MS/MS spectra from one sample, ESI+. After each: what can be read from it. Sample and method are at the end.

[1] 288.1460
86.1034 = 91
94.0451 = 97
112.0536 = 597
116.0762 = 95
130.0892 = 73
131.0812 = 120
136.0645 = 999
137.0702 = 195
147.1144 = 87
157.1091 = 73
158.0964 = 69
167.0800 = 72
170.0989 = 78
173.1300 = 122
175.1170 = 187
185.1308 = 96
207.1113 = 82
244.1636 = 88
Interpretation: Low-mass fragments fit 158.0964 C11H12N+, 131.0812 C5H11N2O2+. Elutes at 1.9 min.

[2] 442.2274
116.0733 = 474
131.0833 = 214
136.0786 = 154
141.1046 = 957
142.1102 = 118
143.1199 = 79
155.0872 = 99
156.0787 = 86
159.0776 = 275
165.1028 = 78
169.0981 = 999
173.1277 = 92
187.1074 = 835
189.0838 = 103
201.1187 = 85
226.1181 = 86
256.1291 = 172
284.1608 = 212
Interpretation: C19H32N5O7+; most likely C19H31N5O7 as [M+H]+. No structure assigned. Elutes at 2.1 min.

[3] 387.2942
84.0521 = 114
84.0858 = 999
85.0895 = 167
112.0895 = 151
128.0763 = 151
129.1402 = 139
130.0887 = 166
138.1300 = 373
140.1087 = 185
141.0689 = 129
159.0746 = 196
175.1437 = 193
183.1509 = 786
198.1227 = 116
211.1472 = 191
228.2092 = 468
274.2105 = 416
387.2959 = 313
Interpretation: Ion formula C19H39N4O4+; adduct and structure open. A better scan would help confirm this. Elutes at 2.1 min.

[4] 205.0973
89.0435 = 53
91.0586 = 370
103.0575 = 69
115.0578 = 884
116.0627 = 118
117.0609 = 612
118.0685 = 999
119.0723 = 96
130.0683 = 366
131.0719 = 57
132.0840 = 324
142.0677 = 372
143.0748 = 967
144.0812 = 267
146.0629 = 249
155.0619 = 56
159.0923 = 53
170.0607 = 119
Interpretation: Losses from the precursor: H2O + NH3 to 170.0607. Low-mass fragments fit 159.0923 C10H11N2+. Elutes at 2.2 min.

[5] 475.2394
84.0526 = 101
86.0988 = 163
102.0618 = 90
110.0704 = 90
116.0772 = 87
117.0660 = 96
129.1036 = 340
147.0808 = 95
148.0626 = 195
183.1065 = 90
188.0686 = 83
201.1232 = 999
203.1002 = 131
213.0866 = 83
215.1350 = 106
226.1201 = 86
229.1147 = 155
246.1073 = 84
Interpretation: Low-mass fragments fit 117.0660 C4H9N2O2+. Elutes at 2.2 min.

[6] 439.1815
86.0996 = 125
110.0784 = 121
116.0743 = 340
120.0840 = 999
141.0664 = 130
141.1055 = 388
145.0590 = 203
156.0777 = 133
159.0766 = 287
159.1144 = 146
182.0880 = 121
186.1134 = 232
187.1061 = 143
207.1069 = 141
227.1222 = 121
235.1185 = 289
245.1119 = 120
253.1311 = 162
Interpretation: Low-mass fragments fit 159.0766 C6H11N2O3+. Elutes at 2.3 min.

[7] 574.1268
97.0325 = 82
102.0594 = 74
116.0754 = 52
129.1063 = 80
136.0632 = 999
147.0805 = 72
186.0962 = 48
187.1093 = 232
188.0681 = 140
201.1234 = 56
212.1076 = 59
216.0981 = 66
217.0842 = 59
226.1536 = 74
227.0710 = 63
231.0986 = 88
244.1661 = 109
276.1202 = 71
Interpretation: C19H25N7O12P+; most likely C19H24N7O12P as [M+H]+. No structure assigned. (p = 0.78). Elutes at 2.3 min.
Possible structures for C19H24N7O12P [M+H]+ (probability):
Nc1ncnc2c1ncn2C1OC(CO)C(OP(=O)(O)OCC2OC(n3ccc(=O)[nH]c3=O)C(O)C2O)C1O, p=23%
Uridylyladenosine, Nc1ncnc2c1ncn2C1OC(COP(=O)(O)OC2C(CO)OC(n3ccc(=O)[nH]c3=O)C2O)C(O)C1O, p=12%
Nc1ncnc2c1ncn2C1OC(COP(=O)(O)OC2C(O)C(CO)OC2n2ccc(O)nc2=O)C(O)C1O, p=6%
Nc1ncnc2c1ncn2C1OC(CC(OP(=O)(O)O)C2OC(n3ccc(=O)[nH]c3=O)C(O)C2O)C(O)C1O, p=4%
Nc1ncnc2c1ncn2C1OC(CC2(CO)OC(n3ccc(=O)[nH]c3=O)C(O)C2OP(=O)(O)O)C(O)C1O, p=4%
something else, p=51%
Peak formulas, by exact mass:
147.0805: C10H11O+
212.1076: C14H14NO+
227.0710: C14H11O3+

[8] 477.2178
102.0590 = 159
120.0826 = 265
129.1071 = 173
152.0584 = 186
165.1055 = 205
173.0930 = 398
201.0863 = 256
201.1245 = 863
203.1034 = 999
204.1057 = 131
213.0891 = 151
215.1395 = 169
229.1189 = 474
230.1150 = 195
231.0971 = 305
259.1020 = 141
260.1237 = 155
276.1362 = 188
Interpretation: Unknown. Elutes at 2.5 min.

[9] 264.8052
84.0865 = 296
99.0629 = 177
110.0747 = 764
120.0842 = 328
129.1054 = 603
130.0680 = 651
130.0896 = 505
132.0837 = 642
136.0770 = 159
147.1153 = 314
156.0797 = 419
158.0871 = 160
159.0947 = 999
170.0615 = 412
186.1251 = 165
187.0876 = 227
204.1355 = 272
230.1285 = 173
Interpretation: Unknown. Elutes at 2.5 min.

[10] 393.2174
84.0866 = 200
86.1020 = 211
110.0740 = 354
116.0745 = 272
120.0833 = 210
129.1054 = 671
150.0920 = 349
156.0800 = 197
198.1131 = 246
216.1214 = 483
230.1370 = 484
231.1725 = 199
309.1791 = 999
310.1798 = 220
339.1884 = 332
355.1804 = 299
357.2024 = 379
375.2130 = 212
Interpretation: Losses from the precursor: 3 H2O to 339.1884. Low-mass fragments fit 156.0800 C11H10N+, 150.0920 C9H12NO+. Elutes at 2.6 min.

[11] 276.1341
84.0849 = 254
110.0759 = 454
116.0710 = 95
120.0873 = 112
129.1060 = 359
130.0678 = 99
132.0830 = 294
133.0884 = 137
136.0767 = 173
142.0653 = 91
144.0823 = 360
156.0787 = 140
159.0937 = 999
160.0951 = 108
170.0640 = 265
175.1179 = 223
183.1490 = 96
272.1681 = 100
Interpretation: Low-mass fragments fit 142.0653 C10H8N+, 116.0710 C5H10NO2+. Elutes at 2.6 min.

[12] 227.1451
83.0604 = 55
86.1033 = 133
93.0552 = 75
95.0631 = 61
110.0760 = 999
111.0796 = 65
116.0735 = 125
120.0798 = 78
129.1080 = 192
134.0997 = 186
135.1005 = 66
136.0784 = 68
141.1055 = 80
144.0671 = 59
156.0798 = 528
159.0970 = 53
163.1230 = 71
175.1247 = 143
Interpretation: Unassigned. Elutes at 2.6 min.

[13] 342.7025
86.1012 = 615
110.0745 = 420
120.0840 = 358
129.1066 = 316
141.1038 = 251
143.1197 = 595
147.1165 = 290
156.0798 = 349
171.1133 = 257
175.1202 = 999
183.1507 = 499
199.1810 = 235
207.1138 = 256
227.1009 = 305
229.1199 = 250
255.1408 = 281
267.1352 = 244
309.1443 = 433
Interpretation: No annotation. Elutes at 2.7 min.

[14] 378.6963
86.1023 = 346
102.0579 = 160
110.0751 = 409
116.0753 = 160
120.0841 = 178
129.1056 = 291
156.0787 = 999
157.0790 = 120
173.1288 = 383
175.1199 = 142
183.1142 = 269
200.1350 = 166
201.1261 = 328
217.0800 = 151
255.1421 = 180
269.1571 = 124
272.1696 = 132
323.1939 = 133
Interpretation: Low-mass fragments fit 173.1288 C8H17N2O2+. Elutes at 3.0 min.

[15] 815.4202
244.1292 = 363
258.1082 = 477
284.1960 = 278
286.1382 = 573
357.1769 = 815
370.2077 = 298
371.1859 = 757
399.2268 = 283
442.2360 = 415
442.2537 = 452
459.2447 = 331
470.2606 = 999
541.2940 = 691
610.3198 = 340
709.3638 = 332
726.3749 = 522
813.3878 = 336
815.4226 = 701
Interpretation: Ion formula probably C34H59N10O13+. (p = 0.69). Elutes at 3.1 min.
Peak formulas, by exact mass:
244.1292: C10H18N3O4+
258.1082: C10H16N3O5+
284.1960: C14H26N3O3+
709.3638: C30H49N10O10+
726.3749: C31H52N9O11+
815.4226: C34H59N10O13+ (precursor)

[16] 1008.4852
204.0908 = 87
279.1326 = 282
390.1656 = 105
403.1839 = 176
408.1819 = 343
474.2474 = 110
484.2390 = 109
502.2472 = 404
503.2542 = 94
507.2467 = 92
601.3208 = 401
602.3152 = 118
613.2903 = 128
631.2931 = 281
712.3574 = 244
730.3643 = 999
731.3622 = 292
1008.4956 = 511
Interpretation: Ion formula probably C45H70N9O17+. (p = 0.69). Elutes at 3.4 min.

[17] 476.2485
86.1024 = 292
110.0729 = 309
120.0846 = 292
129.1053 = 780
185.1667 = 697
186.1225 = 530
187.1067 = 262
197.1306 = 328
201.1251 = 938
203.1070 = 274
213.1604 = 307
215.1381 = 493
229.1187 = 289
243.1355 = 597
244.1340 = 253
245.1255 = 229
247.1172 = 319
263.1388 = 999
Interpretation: No annotation. Elutes at 3.5 min.

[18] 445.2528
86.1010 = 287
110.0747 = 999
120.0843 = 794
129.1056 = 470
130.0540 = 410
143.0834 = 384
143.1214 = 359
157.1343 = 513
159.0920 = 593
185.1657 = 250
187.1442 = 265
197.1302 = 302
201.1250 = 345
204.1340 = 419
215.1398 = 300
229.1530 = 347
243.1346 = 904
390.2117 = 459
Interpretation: Low-mass fragments fit 159.0920 C10H11N2+, 157.1343 C8H17N2O+. Often a marker: 159.0920 (tryptophan immonium); isomers are possible. Elutes at 3.5 min.

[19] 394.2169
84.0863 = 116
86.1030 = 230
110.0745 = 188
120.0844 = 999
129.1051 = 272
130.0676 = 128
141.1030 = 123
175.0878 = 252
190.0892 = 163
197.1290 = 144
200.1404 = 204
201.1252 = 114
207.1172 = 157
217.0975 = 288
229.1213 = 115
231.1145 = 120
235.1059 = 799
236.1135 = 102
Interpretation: Low-mass fragments fit 141.1030 C7H13N2O+. Elutes at 3.7 min.

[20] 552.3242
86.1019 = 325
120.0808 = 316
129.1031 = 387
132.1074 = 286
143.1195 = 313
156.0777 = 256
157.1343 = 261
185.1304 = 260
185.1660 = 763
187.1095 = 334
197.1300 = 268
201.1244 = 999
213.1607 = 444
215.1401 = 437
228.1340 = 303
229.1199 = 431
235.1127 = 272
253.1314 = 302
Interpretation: Low-mass fragments fit 157.1343 C8H17N2O+, 129.1031 C6H13N2O+, 120.0808 C8H10N+. Often a marker: 120.0808 (phenylalanine immonium); isomers are possible. Elutes at 3.7 min.

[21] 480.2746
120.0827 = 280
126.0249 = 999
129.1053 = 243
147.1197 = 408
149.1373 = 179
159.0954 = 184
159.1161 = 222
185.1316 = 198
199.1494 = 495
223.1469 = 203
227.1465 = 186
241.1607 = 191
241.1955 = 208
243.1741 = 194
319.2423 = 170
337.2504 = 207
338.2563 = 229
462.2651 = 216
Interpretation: Ion formula C26H42NO5S+; adduct and structure open. Elutes at 4.1 min.

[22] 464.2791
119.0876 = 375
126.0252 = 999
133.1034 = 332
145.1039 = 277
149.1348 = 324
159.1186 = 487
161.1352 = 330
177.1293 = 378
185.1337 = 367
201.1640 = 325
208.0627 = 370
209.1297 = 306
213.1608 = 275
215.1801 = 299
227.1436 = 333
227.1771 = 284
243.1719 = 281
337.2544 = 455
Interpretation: Ion formula C26H42NO4S+; adduct and structure open. Elutes at 4.5 min.

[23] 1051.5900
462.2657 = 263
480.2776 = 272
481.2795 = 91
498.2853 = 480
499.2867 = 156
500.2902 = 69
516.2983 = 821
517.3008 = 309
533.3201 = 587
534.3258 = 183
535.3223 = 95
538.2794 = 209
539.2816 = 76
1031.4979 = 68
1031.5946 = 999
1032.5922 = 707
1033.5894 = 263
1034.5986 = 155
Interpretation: Losses from the precursor: H2O to 1033.5894, HF to 1031.5946. Elutes at 4.5 min.

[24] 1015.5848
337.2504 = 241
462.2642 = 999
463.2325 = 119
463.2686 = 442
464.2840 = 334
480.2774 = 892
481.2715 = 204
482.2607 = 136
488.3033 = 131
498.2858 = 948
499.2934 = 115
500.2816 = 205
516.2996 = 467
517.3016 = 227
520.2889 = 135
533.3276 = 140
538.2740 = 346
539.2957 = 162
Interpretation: No confident match or formula. Elutes at 5.0 min.

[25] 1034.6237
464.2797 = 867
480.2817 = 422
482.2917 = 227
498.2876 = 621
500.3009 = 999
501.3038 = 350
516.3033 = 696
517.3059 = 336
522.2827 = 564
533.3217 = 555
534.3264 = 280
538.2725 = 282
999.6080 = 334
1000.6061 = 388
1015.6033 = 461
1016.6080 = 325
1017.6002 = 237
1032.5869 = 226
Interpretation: Losses from the precursor: NH3 to 1017.6002. Elutes at 5.2 min.

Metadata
Organism: Mus musculus
Mass spectrometer: maXis 4G
Preparation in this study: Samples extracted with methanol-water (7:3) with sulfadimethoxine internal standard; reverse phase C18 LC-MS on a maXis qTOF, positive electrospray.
Treatment: taurocholic acid gavage
Extract: methanol-water (7:3)
Material: duodenum
Project: Bile acids gavage experiment
Keywords: bile acids, mice
Accession: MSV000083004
